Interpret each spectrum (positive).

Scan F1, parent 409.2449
(120.0809,10) | (129.1023,999) | (130.1056,37) | (136.0758,94) [C8H10NO+] | (147.0441,13) | (147.0763,11) | (147.1128,17) | (229.1547,23) | (246.1814,143) [C11H24N3O3+ (C9H9NO2 lost)] | (247.1442,82) [C14H19N2O2+ (C6H14N2O3 lost)]
(256.1656,16) | (275.1391,65) [C15H19N2O3+ (C5H14N2O2 lost)] | (292.1657,200) [C15H22N3O3+ (C5H11NO2 lost)] | (293.1689,19) | (310.1762,76) [C15H24N3O4+ (C5H9NO lost)] | (325.1216,17) | (325.1397,28) | (373.1425,27) | (391.2342,20) | (409.2445,81) [C20H33N4O5+ precursor]
Annotation: Tentatively Tyr-Lys-Val, CC(C)C(NC(=O)C(CCCCN)NC(=O)C(N)Cc1ccc(O)cc1)C(=O)O or a related isomer (C20H32N4O5, [M+H]+). Estimated probability 0.52. Eluted at 0.8 min.
Structure candidates for C20H32N4O5 [M+H]+, most likely first: Tyr-Lys-Val, CC(C)C(NC(=O)C(CCCCN)NC(=O)C(N)Cc1ccc(O)cc1)C(=O)O 0.52; not listed 0.48

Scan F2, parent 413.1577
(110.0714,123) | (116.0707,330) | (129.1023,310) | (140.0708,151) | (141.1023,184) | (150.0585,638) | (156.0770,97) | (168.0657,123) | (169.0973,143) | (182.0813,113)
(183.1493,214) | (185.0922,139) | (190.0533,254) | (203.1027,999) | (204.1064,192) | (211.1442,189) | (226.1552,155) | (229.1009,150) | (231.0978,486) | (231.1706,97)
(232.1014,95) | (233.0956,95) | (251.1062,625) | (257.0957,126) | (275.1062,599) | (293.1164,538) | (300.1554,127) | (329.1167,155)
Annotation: By mass alone: 169.0973 C8H13N2O2+, 168.0657 C8H10NO3+, 156.0770 C6H10N3O2+, 141.1023 C7H13N2O+, 140.0708 C7H10NO2+, 116.0707 C5H10NO2+, 110.0714 C5H8N3+. Formula: undetermined. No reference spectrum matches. Eluted at 0.7 min.

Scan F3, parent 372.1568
(116.0707,38) [C5H10NO2+] | (129.1024,71) | (130.0500,95) [C5H8NO3+] | (130.0865,24) [C6H12NO2+] | (147.0765,221) [C5H11N2O3+] | (169.1337,41) [C9H17N2O+] | (172.0404,206) | (172.1083,27) [C7H14N3O2+] | (175.1191,42) | (189.1348,209)
(195.1107,55) [C8H16N2NaO2+ (C6H11NO3S lost)] | (197.0898,126) [C7H14N2NaO3+ (C7H13NO2S lost)] | (197.1287,48) [C10H17N2O2+ (C4H10NNaO3S lost)] | (199.1806,119) [C11H23N2O+ (C3H4NNaO4S lost)] | (212.0921,32) [C10H14NO4+ (C4H13N2NaOS lost)] | (223.1057,59) [C9H16N2NaO3+ (C5H11NO2S lost)] | (227.1754,27) [C12H23N2O2+ (C2H4NNaO3S lost)] | (230.1390,46) [C11H20NO4+ (C3H7N2NaOS lost)] | (241.1161,236) [C9H18N2NaO4+ (C5H9NOS lost)] | (253.1163,67) [C10H18N2NaO4+ (C4H9NOS lost)]
(260.1608,42) [C11H22N3O4+ (C3H5NaOS lost)] | (307.1654,32) | (308.1587,34) [C13H23N3NaO4+ (CH4OS lost)] | (328.1305,450) [C12H23N3NaO4S+ (C2H4O lost)] | (329.1334,31) | (329.1819,27) | (355.1863,46) | (372.1567,999) [C14H27N3NaO5S+ precursor]
Annotation: Ion C14H27N3NaO5S+, likely [M+Na]+ of C14H27N3O5S; structure open. This ion alone may not settle the call. Estimated probability 0.72. Eluted at 0.9 min.

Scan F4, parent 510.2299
(110.0714,181) [C5H8N3+] | (128.1071,420) [C7H14NO+] | (129.1023,298) | (136.0759,178) [C8H10NO+] | (148.0605,322) [C5H10NO4+] | (156.0769,519) [C6H10N3O2+] | (173.1286,417) [C8H17N2O2+] | (197.1286,227) [C10H17N2O2+] | (201.1235,426) [C9H17N2O3+] | (203.1027,456) [C8H15N2O4+]
(215.1393,691) [C10H19N2O3+] | (225.1236,624) [C11H17N2O3+] | (227.1029,679) [C10H15N2O4+] | (229.1185,433) [C10H17N2O4+] | (231.0978,999) [C9H15N2O5+] | (231.1705,231) [C11H23N2O3+] | (235.0926,535) [C8H15N2O6+] | (243.1342,537) [C11H19N2O4+] | (245.1134,536) [C10H17N2O5+] | (247.1291,189) [C10H19N2O5+]
(255.0978,985) [C11H15N2O5+] | (269.1611,249) | (273.1083,594) [C11H17N2O6+] | (279.1345,236) [C14H19N2O4+] | (299.1602,203) [C14H23N2O5+] | (348.1765,189) [C14H26N3O7+ (C6H10O5 lost)] | (390.1869,264) [C16H28N3O8+ (C4H8O4 lost)] | (426.1878,237) [C19H28N3O8+ (CH8O4 lost)]
Annotation: Tentative composition C20H36N3O12+. Estimated probability 0.64. Eluted at 0.8 min.

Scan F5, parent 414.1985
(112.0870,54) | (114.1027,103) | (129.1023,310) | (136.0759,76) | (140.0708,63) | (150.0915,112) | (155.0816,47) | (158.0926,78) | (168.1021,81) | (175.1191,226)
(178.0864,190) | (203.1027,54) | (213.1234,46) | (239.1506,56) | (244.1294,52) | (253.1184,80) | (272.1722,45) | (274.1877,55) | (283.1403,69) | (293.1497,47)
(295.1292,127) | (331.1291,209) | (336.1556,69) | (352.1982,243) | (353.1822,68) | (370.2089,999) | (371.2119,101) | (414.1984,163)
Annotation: Mass differences fit CO2 to 370.2089. By mass alone: 158.0926 C6H12N3O2+, 150.0915 C9H12NO+, 140.0708 C7H10NO2+, 136.0759 C8H10NO+, 114.1027 C5H12N3+, 112.0870 C5H10N3+. Ranked ion formulas (unconfirmed): C17H28N5O7+ (96% of fragment height). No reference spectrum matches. Eluted at 0.8 min.

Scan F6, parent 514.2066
(116.0707,164) [C5H10NO2+] | (129.1024,149) | (130.0863,143) [C6H12NO2+] | (150.0585,506) [C5H12NO2S+] | (156.0770,98) [C6H10N3O2+] | (157.0975,175) [C7H13N2O2+] | (175.1079,468) [C7H15N2O3+] | (181.0973,93) [C9H13N2O2+] | (183.0766,185) [C8H11N2O3+] | (199.1078,417) [C9H15N2O3+]
(201.0871,241) [C8H13N2O4+] | (203.1027,997) [C8H15N2O4+] | (209.0921,111) [C10H13N2O3+] | (215.1394,124) [C10H19N2O3+] | (217.1185,511) [C9H17N2O4+] | (227.1028,999) [C10H15N2O4+] | (229.1549,284) [C11H21N2O3+] | (231.1707,98) [C11H23N2O3+] | (245.1135,746) [C10H17N2O5+] | (251.1062,809)
(253.1181,101) [C12H17N2O4+] | (267.1343,103) [C13H19N2O4+] | (289.0857,184) [C11H17N2O5S+] | (290.1171,256) [C11H20N3O4S+] | (332.1279,146) [C13H22N3O5S+ (C6H14O6 lost)] | (334.1434,139) [C13H24N3O5S+ (C6H12O6 lost)] | (394.1649,123) [C15H28N3O7S+ (C4H8O4 lost)] | (416.1492,88) [C17H26N3O7S+ (C2H10O4 lost)]
Annotation: Tentative composition C19H36N3O11S+. Estimated probability 0.53. Eluted at 0.8 min.

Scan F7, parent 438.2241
(110.0714,96) [C5H8N3+] | (120.0809,119) | (128.0707,78) [C6H10NO2+] | (129.1023,214) | (130.0864,62) [C6H12NO2+] | (132.1020,93) [C6H14NO2+] | (147.1129,82) [C6H15N2O2+] | (156.0769,72) [C6H10N3O2+] | (173.1286,119) [C8H17N2O2+] | (175.1191,81)
(201.1232,62) [C9H17N2O3+] | (213.1235,62) [C10H17N2O3+] | (215.1394,88) [C10H19N2O3+] | (219.1341,210) [C9H19N2O4+] | (229.1340,106) [C14H17N2O+] | (231.1706,999) [C11H23N2O3+] | (232.1741,275) | (233.1497,146) [C10H21N2O4+] | (257.1285,142) [C15H17N2O2+ (C6H15NO5 lost)] | (274.1871,79)
(290.1463,102) | (294.1812,105) [C15H24N3O3+ (C6H8O4 lost)] | (322.1877,90) | (354.1825,337) [C20H24N3O3+ (CH8O4 lost)] | (372.1920,99) [C20H26N3O4+ (CH6O3 lost)] | (384.1933,129) [C21H26N3O4+ (3 H2O lost)] | (402.2037,116) [C21H28N3O5+ (2 H2O lost)] | (438.2194,103) [C21H32N3O7+ precursor]
Annotation: Tentative composition C21H32N3O7+. Estimated probability 0.57. Eluted at 0.7 min.

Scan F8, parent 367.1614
(110.0714,301) [C5H8N3+] | (116.0707,46) [C5H10NO2+] | (120.0808,45) | (129.1023,50) | (136.0759,25) | (138.0663,31) | (156.0770,514) [C6H10N3O2+] | (166.0612,67) [C7H8N3O2+] | (184.0970,141) [C9H14NO3+ (C7H9N3O3 lost)] | (207.1130,40)
(207.1241,30) | (212.0919,300) [C10H14NO4+ (C6H9N3O2 lost)] | (223.1555,64) [C11H19N4O+ (C5H4O5 lost)] | (224.1592,18) | (235.1192,999) [C11H15N4O2+ (C5H8O4 lost)] | (236.1230,75) | (249.0985,26) | (251.1505,102) [C12H19N4O2+ (C4H4O4 lost)] | (252.1542,31) | (253.1297,985) [C11H17N4O3+ (C5H6O3 lost)]
(254.1335,60) | (267.0948,25) | (269.1613,38) | (282.1541,29) | (301.1181,19) | (305.1608,37) | (349.1513,84) [C16H21N4O5+ (H2O lost)] | (367.1624,110) [C16H23N4O6+ precursor]
Annotation: Ion C16H23N4O6+, likely [M+H]+ of C16H22N4O6; structure open. Estimated probability 0.88. Eluted at 0.7 min.

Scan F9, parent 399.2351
(110.0714,20) [C5H8N3+] | (112.0870,18) [C5H10N3+] | (115.0866,22) [C5H11N2O+] | (116.0706,41) [C5H10NO2+] | (120.0808,13) | (129.1022,19) | (158.0925,180) [C6H12N3O2+] | (166.0534,22) [C11H6N2+•] | (168.0658,15) [C8H10NO3+] | (175.1190,135) [C6H15N4O2+]
(197.1285,44) [C10H17N2O2+] | (207.1129,15) [C11H15N2O2+ (C6H16N4O3 lost)] | (213.1235,27) [C10H17N2O3+ (C7H14N4O2 lost)] | (214.1271,25) | (215.1389,13) [C10H19N2O3+ (C7H12N4O2 lost)] | (219.0764,22) [C11H11N2O3+ (C6H20N4O2 lost)] | (225.1234,17) [C11H17N2O3+ (C6H14N4O2 lost)] | (229.1547,44) [C11H21N2O3+ (C6H10N4O2 lost)] | (237.0872,11) [C11H13N2O4+ (C6H18N4O lost)] | (285.1347,13) [C15H17N4O2+ (C2H14N2O3 lost)]
(311.2078,25) [C15H27N4O3+ (C2H4N2O2 lost)] | (315.1341,87) | (339.2026,26) [C16H27N4O4+ (CH4N2O lost)] | (345.1447,12) | (357.2139,17) [C16H29N4O5+ (CH2N2 lost)] | (363.1542,12) | (382.2088,49) [C17H28N5O5+ (NH3 lost)] | (399.2353,999) [C17H31N6O5+ precursor]
Annotation: Ion C17H31N6O5+, likely [M+H]+ of C17H30N6O5; structure open. A better scan would help confirm this. Estimated probability 0.91. Eluted at 0.8 min.

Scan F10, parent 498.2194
(110.0713,45) [C5H8N3+] | (129.1024,46) | (166.0613,88) [C7H8N3O2+] | (223.1554,36) | (224.1032,35) | (227.1141,226) [C9H15N4O3+] | (234.1240,104) [C12H16N3O2+] | (251.1505,501) [C12H19N4O2+] | (252.1548,35) | (268.0930,137) [C11H14N3O5+]
(269.1111,39) | (269.1612,36) | (322.1874,49) [C15H24N5O3+ (C6H8O6 lost)] | (324.0830,249) [C13H14N3O7+ (C8H18N2O2 lost)] | (340.1983,999) [C15H26N5O4+ (C6H6O5 lost)] | (341.2017,95) | (365.1826,61) [C17H25N4O5+ (C4H7NO4 lost)] | (367.1254,59) [C15H19N4O7+ (C6H13NO2 lost)] | (381.1774,101) [C17H25N4O6+ (C4H7NO3 lost)] | (385.1358,614) [C15H21N4O8+ (C6H11NO lost)]
(386.1392,50) | (391.1616,33) | (392.1455,130) [C18H22N3O7+ (C3H10N2O2 lost)] | (409.1722,751) [C18H25N4O7+ (C3H7NO2 lost)] | (410.1756,90) | (463.1827,49) [C21H27N4O8+ (H2O + NH3 lost)] | (480.2095,40) [C21H30N5O8+ (H2O lost)] | (498.2195,200) [C21H32N5O9+ precursor]
Annotation: Ion C21H32N5O9+, likely [M+H]+ of C21H31N5O9; structure open. Estimated probability 0.72. Eluted at 0.7 min.

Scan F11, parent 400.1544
(110.0714,109) [C5H8N3+] | (116.0708,125) [C5H10NO2+] | (127.0868,136) [C6H11N2O+] | (129.1023,391) | (130.0501,99) [C5H8NO3+] | (130.0866,85) [C6H12NO2+] | (141.1024,165) [C7H13N2O+] | (147.0765,74) [C5H11N2O3+] | (147.1129,95) [C6H15N2O2+] | (155.0817,227) [C7H11N2O2+]
(156.0770,187) [C6H10N3O2+] | (158.0925,106) [C6H12N3O2+] | (166.0535,185) [C5H12NO3S+] | (169.0974,147) [C8H13N2O2+] | (169.1337,80) [C9H17N2O+] | (173.1286,97) [C8H17N2O2+] | (175.1191,999) | (183.1492,137) [C10H19N2O+] | (199.1805,217) [C11H23N2O+] | (207.1132,88) [C11H15N2O2+ (C6H11NO4S lost)]
(211.1442,121) [C11H19N2O2+ (C6H7NO4S lost)] | (215.1392,170) [C10H19N2O3+ (C7H7NO3S lost)] | (221.1286,119) [C12H17N2O2+ (C5H9NO4S lost)] | (227.1755,130) [C12H23N2O2+ (C5H3NO4S lost)] | (271.1767,135) | (366.2501,131) | (384.2125,103) | (384.2610,110)
Annotation: Ion C17H26N3O6S+, likely [M+H]+ of C17H25N3O6S; structure open. A better scan would help confirm this. Estimated probability 0.90. Eluted at 0.7 min.
Structure candidates for C17H25N3O6S [M+H]+, most likely first: CS(=O)CCC(NC(=O)C(Cc1ccccc1)NC(=O)C(N)CO)C(=O)O (in silico) 0.13; not listed 0.87

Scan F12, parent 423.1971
(128.1071,45) [C7H14NO+] | (129.1023,166) | (130.0500,55) [C5H8NO3+] | (132.1020,46) [C6H14NO2+] | (136.0758,38) | (147.0765,120) [C5H11N2O3+] | (192.0656,78) [C10H10NO3+] | (197.1286,92) [C10H17N2O2+] | (210.1126,65) [C11H16NO3+] | (225.1236,44) [C11H17N2O3+ (C6H14O7 lost)]
(231.1706,40) [C11H23N2O3+ (C6H8O7 lost)] | (241.1548,173) [C12H21N2O3+ (C5H10O7 lost)] | (243.1342,436) [C11H19N2O4+ (C6H12O6 lost)] | (243.1703,71) [C12H23N2O3+ (C5H8O7 lost)] | (249.1601,41) [C14H21N2O2+ (C3H10O8 lost)] | (253.1185,52) | (260.1972,43) | (275.1394,50) [C15H19N2O3+ (C2H12O7 lost)] | (276.1675,38) | (302.1712,44)
(321.1447,251) [C16H21N2O5+ (CH10O5 lost)] | (338.2073,56) | (339.1554,999) [C16H23N2O6+ (CH8O4 lost)] | (340.1588,104) | (351.1553,160) [C17H23N2O6+ (H8O4 lost)] | (369.1659,231) [C17H25N2O7+ (3 H2O lost)] | (387.1764,218) [C17H27N2O8+ (2 H2O lost)] | (405.1875,64) [C17H29N2O9+ (H2O lost)]
Annotation: Ion C17H31N2O10+, likely [M+H]+ of C17H30N2O10; structure open. Estimated probability 0.72. Eluted at 0.6 min.

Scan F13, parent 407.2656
(120.0809,337) | (129.1023,347) | (130.0864,406) [C6H12NO2+] | (132.1020,52) [C6H14NO2+] | (147.1129,999) [C6H15N2O2+] | (148.1160,41) | (166.0863,44) [C9H12NO2+] | (187.1078,67) [C8H15N2O3+] | (199.1078,355) [C9H15N2O3+] | (200.1393,54) [C9H18N3O2+]
(212.0918,226) [C10H14NO4+ (C11H21N3 lost)] | (227.1028,323) [C10H15N2O4+ (C11H20N2 lost)] | (229.1185,387) [C10H17N2O4+ (C11H18N2 lost)] | (233.1650,714) [C14H21N2O+ (C7H14N2O3 lost)] | (234.1684,72) | (242.1500,64) [C11H20N3O3+ (C10H15NO lost)] | (242.1863,50) [C12H24N3O2+ (C9H11NO2 lost)] | (245.1136,36) | (246.1449,115) [C10H20N3O4+ (C11H15N lost)] | (247.1077,33)
(260.1970,264) [C12H26N3O3+ (C9H9NO lost)] | (261.1599,145) [C15H21N2O2+ (C6H14N2O2 lost)] | (271.1290,155) | (288.1554,125) | (293.1132,170) | (309.1440,32) | (324.1556,49) | (407.2655,658) [C21H35N4O4+ precursor]
Annotation: Tentatively FIK, CCC(C)C(NC(=O)C(N)Cc1ccccc1)C(=O)NC(CCCCN)C(=O)O or a related isomer (C21H34N4O4, [M+H]+). Class: Polypeptides. Estimated probability 0.52. Eluted at 0.9 min.

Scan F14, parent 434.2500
(116.0708,41) [C5H10NO2+] | (128.0819,35) [C5H10N3O+] | (129.1023,195) | (130.0500,37) [C5H8NO3+] | (130.0864,239) [C6H12NO2+] | (132.1020,37) [C6H14NO2+] | (147.1129,667) [C6H15N2O2+] | (148.0606,82) [C5H10NO4+] | (148.1162,30) | (168.1020,63) [C9H14NO2+]
(173.1286,28) [C8H17N2O2+] | (185.1650,47) [C10H21N2O+] | (189.0759,404) [C8H13O5+] | (201.1236,33) [C9H17N2O3+] | (204.0868,22) | (219.1342,90) [C9H19N2O4+] | (225.1237,51) [C11H17N2O3+] | (229.0686,83) [C8H11N3O5+•] | (229.1550,96) [C11H21N2O3+] | (231.1706,87) [C11H23N2O3+]
(242.1389,342) [C12H20NO4+ (C7H16N2O4 lost)] | (243.1326,55) | (260.1495,78) [C12H22NO5+ (C7H14N2O3 lost)] | (288.1444,125) [C13H22NO6+ (C6H14N2O2 lost)] | (324.1918,32) [C16H26N3O4+ (C3H10O4 lost)] | (342.2026,179) [C16H28N3O5+ (C3H8O3 lost)] | (416.2395,170) [C19H34N3O7+ (H2O lost)] | (434.2502,999) [C19H36N3O8+ precursor]
Annotation: Ion C19H36N3O8+, likely [M+H]+ of C19H35N3O8; structure open. Estimated probability 0.86. Eluted at 0.7 min.

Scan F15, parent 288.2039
(112.0758,26) [C6H10NO+ (C6H16N4O2 lost)] | (116.0707,25) [C5H10NO2+ (C7H16N4O lost)] | (128.0708,40) [C6H10NO2+ (C6H16N4O lost)] | (129.1023,46) | (130.0500,123) [C5H8NO3+ (C7H18N4 lost)] | (130.0864,48) [C6H12NO2+ (C6H14N4O lost)] | (142.0864,46) [C7H12NO2+ (C5H14N4O lost)] | (148.0605,41) | (156.0657,117) [C7H10NO3+ (C5H16N4 lost)] | (156.1133,55) [C7H14N3O+ (C5H12N2O2 lost)]
(157.1086,29) [C6H13N4O+ (C6H13NO2 lost)] | (158.0926,41) [C6H12N3O2+ (C6H14N2O lost)] | (175.1081,54) [C7H15N2O3+ (C5H11N3 lost)] | (175.1191,299) [C6H15N4O2+ (C6H11NO lost)] | (180.0657,48) | (185.1286,41) [C9H17N2O2+ (C3H9N3O lost)] | (185.1650,348) [C10H21N2O+ (C2H5N3O2 lost)] | (186.1685,24) | (213.1599,80) [C11H21N2O2+ (CH5N3O lost)] | (224.0556,135)
(228.1709,22) [C11H22N3O2+ (CH4N2O lost)] | (229.1549,45) [C11H21N2O3+ (CH5N3 lost)] | (242.0661,31) | (243.1343,22) | (244.1379,24) | (253.1661,23) [C12H21N4O2+ (H2O + NH3 lost)] | (271.1767,155) [C12H23N4O3+ (NH3 lost)] | (288.2034,999) [C12H26N5O3+ precursor]
Annotation: Tentative composition C12H26N5O3+. Estimated probability 0.80. Eluted at 0.6 min.

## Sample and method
Sample origin: Mitsuaria sp. BK037
Mass spectrometer: Q Exactive
Material: culture supernatant
Method: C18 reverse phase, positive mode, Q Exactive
Extract: methanol-water (1:1)
Strain: Mitsuaria sp. BK037
Medium: R2A
Dataset: Populus trees 153 microbial isolates
